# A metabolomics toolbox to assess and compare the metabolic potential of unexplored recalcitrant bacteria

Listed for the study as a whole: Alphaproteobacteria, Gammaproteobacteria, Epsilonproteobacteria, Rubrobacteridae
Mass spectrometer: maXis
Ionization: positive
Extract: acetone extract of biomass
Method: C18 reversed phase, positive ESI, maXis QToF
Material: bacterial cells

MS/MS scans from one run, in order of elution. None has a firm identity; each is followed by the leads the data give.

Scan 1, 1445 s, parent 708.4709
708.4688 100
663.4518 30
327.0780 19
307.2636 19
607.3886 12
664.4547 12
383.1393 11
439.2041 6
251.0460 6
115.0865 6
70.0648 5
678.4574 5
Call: Mass differences fit CH2O to 678.4574, CH3NO to 663.4518. By mass alone: 115.0865 C5H11N2O+, 70.0648 C4H8N+. Possible markers: 70.0648 (proline immonium).

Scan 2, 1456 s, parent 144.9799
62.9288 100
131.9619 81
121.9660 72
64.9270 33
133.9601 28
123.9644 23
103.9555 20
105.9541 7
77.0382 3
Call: Likely inorganic or metal-containing ion. Confidence 0.80.

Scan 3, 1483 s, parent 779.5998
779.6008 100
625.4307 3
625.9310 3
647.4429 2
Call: Best ion formula, uncertain: C44H84NaO9+. A better scan would help confirm this.
